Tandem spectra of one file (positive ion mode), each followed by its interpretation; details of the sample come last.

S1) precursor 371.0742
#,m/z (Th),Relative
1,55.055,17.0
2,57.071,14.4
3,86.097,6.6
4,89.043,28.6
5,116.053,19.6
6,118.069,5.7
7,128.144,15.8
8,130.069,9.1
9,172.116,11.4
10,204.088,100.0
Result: Fragments with one fitting formula: 128.144 C8H18N+, 86.097 C5H12N+, 57.071 C4H9+. Formula: undetermined. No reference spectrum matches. Retention 34.2 min.

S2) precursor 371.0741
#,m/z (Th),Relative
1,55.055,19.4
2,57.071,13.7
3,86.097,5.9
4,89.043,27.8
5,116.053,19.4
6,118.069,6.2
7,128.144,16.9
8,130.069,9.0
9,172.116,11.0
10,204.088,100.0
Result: Fragments with one fitting formula: 128.144 C8H18N+, 86.097 C5H12N+. Formula: undetermined. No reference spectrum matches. Retention 34.2 min.

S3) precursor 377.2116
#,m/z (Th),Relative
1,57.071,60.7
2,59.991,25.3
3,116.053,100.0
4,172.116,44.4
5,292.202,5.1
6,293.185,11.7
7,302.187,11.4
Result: Best ion formula, uncertain: C18H37N2S3+. Confidence 0.67. Retention 34.2 min.
Ranked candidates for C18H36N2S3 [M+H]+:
0.30 dibutylcarbamothioyl N,N-dibutylcarbamodithioate, CCCCN(CCCC)C(=S)SC(=S)N(CCCC)CCCC
0.13 CC(C)CN(CC(C)C)C(=S)SC(=S)N(CC(C)C)CC(C)C
0.57 something else

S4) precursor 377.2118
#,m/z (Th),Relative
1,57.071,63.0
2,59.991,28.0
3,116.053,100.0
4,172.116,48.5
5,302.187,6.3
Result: Best ion formula, uncertain: C18H37N2S3+. Confidence 0.67. Retention 34.1 min.
Ranked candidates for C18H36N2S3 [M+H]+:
0.30 dibutylcarbamothioyl N,N-dibutylcarbamodithioate, CCCCN(CCCC)C(=S)SC(=S)N(CCCC)CCCC
0.13 CC(C)CN(CC(C)C)C(=S)SC(=S)N(CC(C)C)CC(C)C
0.57 something else

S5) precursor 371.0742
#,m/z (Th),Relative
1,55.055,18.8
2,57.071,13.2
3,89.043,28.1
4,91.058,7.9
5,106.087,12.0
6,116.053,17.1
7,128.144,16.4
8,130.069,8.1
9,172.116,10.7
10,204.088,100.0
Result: Fragments with one fitting formula: 128.144 C8H18N+, 106.087 C4H12NO2+. Formula: undetermined. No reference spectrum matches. Retention 34.3 min.

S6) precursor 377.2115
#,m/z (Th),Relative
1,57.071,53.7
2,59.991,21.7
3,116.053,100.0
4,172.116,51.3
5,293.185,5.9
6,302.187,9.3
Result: Best ion formula, uncertain: C18H37N2S3+. Confidence 0.67. Retention 34.2 min.
Ranked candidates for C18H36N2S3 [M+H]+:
0.30 dibutylcarbamothioyl N,N-dibutylcarbamodithioate, CCCCN(CCCC)C(=S)SC(=S)N(CCCC)CCCC
0.13 CC(C)CN(CC(C)C)C(=S)SC(=S)N(CC(C)C)CC(C)C
0.57 something else

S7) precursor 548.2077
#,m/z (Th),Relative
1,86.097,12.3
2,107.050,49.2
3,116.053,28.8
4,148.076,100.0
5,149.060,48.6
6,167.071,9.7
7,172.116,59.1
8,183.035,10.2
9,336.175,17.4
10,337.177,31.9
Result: Fragments with one fitting formula: 148.076 C9H10NO+, 107.050 C7H7O+, 86.097 C5H12N+. Formula: undetermined. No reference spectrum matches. Retention 34.3 min.

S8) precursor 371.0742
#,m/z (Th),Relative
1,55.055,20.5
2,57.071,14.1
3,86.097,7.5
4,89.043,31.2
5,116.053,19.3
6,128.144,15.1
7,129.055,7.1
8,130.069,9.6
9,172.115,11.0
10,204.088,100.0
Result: Fragments with one fitting formula: 129.055 C6H9O3+, 128.144 C8H18N+, 86.097 C5H12N+. Formula: undetermined. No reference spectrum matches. Retention 34.2 min.

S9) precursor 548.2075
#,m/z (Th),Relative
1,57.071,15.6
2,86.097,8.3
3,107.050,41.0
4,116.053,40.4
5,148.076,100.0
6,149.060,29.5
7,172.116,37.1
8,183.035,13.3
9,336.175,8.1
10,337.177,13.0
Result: Fragments with one fitting formula: 148.076 C9H10NO+, 107.050 C7H7O+, 86.097 C5H12N+, 57.071 C4H9+. Formula: undetermined. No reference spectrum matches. Retention 34.2 min.

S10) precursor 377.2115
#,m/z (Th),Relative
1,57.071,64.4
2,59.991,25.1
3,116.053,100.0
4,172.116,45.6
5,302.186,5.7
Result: Best ion formula, uncertain: C18H37N2S3+. Confidence 0.67. Retention 34.1 min.
Ranked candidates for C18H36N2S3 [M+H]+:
0.30 dibutylcarbamothioyl N,N-dibutylcarbamodithioate, CCCCN(CCCC)C(=S)SC(=S)N(CCCC)CCCC
0.13 CC(C)CN(CC(C)C)C(=S)SC(=S)N(CC(C)C)CC(C)C
0.57 something else

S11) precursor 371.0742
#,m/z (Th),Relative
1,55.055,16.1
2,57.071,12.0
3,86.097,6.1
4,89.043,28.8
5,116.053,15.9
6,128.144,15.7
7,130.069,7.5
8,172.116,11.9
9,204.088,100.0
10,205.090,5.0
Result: Fragments with one fitting formula: 128.144 C8H18N+, 86.097 C5H12N+. Formula: undetermined. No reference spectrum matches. Retention 34.1 min.

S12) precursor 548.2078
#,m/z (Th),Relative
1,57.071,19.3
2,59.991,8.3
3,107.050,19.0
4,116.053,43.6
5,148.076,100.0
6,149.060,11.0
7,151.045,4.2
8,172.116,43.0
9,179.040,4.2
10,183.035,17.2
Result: Fragments with one fitting formula: 148.076 C9H10NO+, 107.050 C7H7O+, 57.071 C4H9+. Formula: undetermined. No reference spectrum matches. Retention 34.1 min.

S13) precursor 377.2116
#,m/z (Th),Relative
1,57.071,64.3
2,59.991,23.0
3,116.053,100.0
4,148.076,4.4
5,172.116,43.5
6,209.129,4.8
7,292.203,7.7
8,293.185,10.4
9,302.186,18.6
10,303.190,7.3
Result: Best ion formula, uncertain: C18H37N2S3+. Confidence 0.67. Retention 34.3 min.
Ranked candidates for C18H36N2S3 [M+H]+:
0.30 dibutylcarbamothioyl N,N-dibutylcarbamodithioate, CCCCN(CCCC)C(=S)SC(=S)N(CCCC)CCCC
0.13 CC(C)CN(CC(C)C)C(=S)SC(=S)N(CC(C)C)CC(C)C
0.57 something else

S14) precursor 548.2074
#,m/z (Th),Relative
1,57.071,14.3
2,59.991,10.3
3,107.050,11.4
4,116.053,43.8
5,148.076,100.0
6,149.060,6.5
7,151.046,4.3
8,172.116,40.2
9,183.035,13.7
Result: Fragments with one fitting formula: 148.076 C9H10NO+, 107.050 C7H7O+. Formula: undetermined. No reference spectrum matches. Retention 34.1 min.

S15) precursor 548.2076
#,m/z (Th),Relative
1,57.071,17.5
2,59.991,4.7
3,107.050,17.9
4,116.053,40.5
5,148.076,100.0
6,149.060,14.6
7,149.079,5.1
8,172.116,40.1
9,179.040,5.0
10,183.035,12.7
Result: Fragments with one fitting formula: 148.076 C9H10NO+, 107.050 C7H7O+. Formula: undetermined. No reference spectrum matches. Retention 34.1 min.

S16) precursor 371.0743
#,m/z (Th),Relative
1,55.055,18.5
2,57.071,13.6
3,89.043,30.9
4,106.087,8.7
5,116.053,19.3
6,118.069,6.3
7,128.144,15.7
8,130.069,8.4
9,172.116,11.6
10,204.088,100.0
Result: Fragments with one fitting formula: 128.144 C8H18N+, 106.087 C4H12NO2+, 57.071 C4H9+. Formula: undetermined. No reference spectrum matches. Retention 34.3 min.

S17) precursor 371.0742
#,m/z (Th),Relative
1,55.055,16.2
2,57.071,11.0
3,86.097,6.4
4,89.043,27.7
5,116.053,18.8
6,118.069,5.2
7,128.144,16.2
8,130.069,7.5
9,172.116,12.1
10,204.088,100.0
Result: Fragments with one fitting formula: 128.144 C8H18N+, 86.097 C5H12N+. Formula: undetermined. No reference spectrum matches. Retention 34.3 min.

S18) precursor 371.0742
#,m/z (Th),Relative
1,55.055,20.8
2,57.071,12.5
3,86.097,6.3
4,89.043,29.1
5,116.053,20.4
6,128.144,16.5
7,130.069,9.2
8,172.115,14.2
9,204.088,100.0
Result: Fragments with one fitting formula: 128.144 C8H18N+, 86.097 C5H12N+. Formula: undetermined. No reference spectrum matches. Retention 34.2 min.

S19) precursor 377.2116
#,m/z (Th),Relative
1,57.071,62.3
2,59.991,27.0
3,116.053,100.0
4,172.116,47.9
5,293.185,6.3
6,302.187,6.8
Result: Best ion formula, uncertain: C18H37N2S3+. Confidence 0.67. Retention 34.1 min.
Ranked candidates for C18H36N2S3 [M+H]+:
0.30 dibutylcarbamothioyl N,N-dibutylcarbamodithioate, CCCCN(CCCC)C(=S)SC(=S)N(CCCC)CCCC
0.13 CC(C)CN(CC(C)C)C(=S)SC(=S)N(CC(C)C)CC(C)C
0.57 something else

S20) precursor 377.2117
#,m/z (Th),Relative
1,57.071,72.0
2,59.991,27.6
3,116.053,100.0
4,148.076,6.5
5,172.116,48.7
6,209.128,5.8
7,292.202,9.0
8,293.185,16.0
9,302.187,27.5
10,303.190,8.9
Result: Best ion formula, uncertain: C18H37N2S3+. Confidence 0.67. Retention 34.3 min.
Ranked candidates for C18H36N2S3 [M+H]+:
0.30 dibutylcarbamothioyl N,N-dibutylcarbamodithioate, CCCCN(CCCC)C(=S)SC(=S)N(CCCC)CCCC
0.13 CC(C)CN(CC(C)C)C(=S)SC(=S)N(CC(C)C)CC(C)C
0.57 something else

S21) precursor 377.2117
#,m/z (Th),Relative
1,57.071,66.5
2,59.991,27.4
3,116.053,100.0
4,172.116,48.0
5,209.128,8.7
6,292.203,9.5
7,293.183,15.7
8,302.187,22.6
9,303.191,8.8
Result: Best ion formula, uncertain: C18H37N2S3+. Confidence 0.67. Retention 34.3 min.
Ranked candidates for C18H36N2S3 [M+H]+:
0.30 dibutylcarbamothioyl N,N-dibutylcarbamodithioate, CCCCN(CCCC)C(=S)SC(=S)N(CCCC)CCCC
0.13 CC(C)CN(CC(C)C)C(=S)SC(=S)N(CC(C)C)CC(C)C
0.57 something else

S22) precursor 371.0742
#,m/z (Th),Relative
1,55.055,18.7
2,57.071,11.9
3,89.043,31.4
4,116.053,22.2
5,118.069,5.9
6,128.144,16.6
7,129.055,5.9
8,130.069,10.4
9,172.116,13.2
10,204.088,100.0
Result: Fragments with one fitting formula: 128.144 C8H18N+. Formula: undetermined. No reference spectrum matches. Retention 34.2 min.

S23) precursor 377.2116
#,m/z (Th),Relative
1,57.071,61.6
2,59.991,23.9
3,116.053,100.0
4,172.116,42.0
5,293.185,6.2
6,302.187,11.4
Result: Best ion formula, uncertain: C18H37N2S3+. Confidence 0.67. Retention 34.0 min.
Ranked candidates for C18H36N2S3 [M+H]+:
0.30 dibutylcarbamothioyl N,N-dibutylcarbamodithioate, CCCCN(CCCC)C(=S)SC(=S)N(CCCC)CCCC
0.13 CC(C)CN(CC(C)C)C(=S)SC(=S)N(CC(C)C)CC(C)C
0.57 something else

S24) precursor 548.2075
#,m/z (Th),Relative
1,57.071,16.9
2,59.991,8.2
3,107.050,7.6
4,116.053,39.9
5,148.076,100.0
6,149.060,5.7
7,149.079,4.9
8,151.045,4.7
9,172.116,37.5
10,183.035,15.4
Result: Fragments with one fitting formula: 148.076 C9H10NO+, 107.050 C7H7O+, 57.071 C4H9+. Formula: undetermined. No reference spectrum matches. Retention 34.1 min.

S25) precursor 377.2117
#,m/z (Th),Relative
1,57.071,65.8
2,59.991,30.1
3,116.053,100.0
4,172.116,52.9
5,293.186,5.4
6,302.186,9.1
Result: Best ion formula, uncertain: C18H37N2S3+. Confidence 0.67. Retention 34.1 min.
Ranked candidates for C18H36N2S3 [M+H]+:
0.30 dibutylcarbamothioyl N,N-dibutylcarbamodithioate, CCCCN(CCCC)C(=S)SC(=S)N(CCCC)CCCC
0.13 CC(C)CN(CC(C)C)C(=S)SC(=S)N(CC(C)C)CC(C)C
0.57 something else

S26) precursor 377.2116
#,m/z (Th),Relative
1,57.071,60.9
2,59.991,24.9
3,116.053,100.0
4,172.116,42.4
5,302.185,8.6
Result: Best ion formula, uncertain: C18H37N2S3+. Confidence 0.67. Retention 34.1 min.
Ranked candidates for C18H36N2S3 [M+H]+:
0.30 dibutylcarbamothioyl N,N-dibutylcarbamodithioate, CCCCN(CCCC)C(=S)SC(=S)N(CCCC)CCCC
0.13 CC(C)CN(CC(C)C)C(=S)SC(=S)N(CC(C)C)CC(C)C
0.57 something else

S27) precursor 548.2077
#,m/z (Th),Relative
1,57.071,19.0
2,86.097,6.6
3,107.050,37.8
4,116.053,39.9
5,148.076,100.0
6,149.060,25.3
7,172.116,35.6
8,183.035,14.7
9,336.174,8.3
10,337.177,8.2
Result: Fragments with one fitting formula: 107.050 C7H7O+, 86.097 C5H12N+. Formula: undetermined. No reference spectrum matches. Retention 34.2 min.

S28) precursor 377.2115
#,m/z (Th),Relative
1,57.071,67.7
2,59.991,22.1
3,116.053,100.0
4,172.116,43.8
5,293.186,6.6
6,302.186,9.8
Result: Best ion formula, uncertain: C18H37N2S3+. Confidence 0.67. Retention 34.2 min.
Ranked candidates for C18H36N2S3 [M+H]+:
0.30 dibutylcarbamothioyl N,N-dibutylcarbamodithioate, CCCCN(CCCC)C(=S)SC(=S)N(CCCC)CCCC
0.13 CC(C)CN(CC(C)C)C(=S)SC(=S)N(CC(C)C)CC(C)C
0.57 something else

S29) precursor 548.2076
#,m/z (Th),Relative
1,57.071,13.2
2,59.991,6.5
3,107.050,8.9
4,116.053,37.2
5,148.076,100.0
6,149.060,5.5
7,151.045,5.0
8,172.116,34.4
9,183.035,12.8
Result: Fragments with one fitting formula: 148.076 C9H10NO+, 107.050 C7H7O+, 57.071 C4H9+. Formula: undetermined. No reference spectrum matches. Retention 34.1 min.

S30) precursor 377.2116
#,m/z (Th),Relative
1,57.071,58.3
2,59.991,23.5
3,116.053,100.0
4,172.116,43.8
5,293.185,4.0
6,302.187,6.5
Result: Best ion formula, uncertain: C18H37N2S3+. Confidence 0.67. Retention 34.1 min.
Ranked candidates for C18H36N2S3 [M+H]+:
0.30 dibutylcarbamothioyl N,N-dibutylcarbamodithioate, CCCCN(CCCC)C(=S)SC(=S)N(CCCC)CCCC
0.13 CC(C)CN(CC(C)C)C(=S)SC(=S)N(CC(C)C)CC(C)C
0.57 something else

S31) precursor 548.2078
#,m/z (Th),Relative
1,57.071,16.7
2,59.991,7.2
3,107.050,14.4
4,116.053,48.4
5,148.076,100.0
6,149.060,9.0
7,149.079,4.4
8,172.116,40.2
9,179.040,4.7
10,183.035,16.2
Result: Fragments with one fitting formula: 148.076 C9H10NO+, 107.050 C7H7O+. Formula: undetermined. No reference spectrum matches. Retention 34.1 min.

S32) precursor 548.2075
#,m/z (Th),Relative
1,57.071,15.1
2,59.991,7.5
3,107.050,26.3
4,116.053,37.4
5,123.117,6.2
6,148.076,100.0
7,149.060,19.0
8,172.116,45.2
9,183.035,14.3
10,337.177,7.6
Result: Fragments with one fitting formula: 123.117 C9H15+, 107.050 C7H7O+, 57.071 C4H9+. Formula: undetermined. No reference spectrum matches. Retention 34.2 min.

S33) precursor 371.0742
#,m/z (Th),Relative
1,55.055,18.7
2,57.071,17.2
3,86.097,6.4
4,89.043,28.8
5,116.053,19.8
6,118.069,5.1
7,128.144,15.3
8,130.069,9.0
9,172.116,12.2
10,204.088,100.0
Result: Fragments with one fitting formula: 128.144 C8H18N+, 86.097 C5H12N+. Formula: undetermined. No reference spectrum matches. Retention 34.3 min.

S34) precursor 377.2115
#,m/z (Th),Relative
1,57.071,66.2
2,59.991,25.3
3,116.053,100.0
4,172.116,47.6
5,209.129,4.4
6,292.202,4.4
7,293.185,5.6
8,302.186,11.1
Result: Best ion formula, uncertain: C18H37N2S3+. Confidence 0.67. Retention 34.2 min.
Ranked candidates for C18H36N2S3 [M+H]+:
0.30 dibutylcarbamothioyl N,N-dibutylcarbamodithioate, CCCCN(CCCC)C(=S)SC(=S)N(CCCC)CCCC
0.13 CC(C)CN(CC(C)C)C(=S)SC(=S)N(CC(C)C)CC(C)C
0.57 something else

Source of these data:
Source given for the study: environmental samples
This injection: method: hydroxyl derivatization
Dataset: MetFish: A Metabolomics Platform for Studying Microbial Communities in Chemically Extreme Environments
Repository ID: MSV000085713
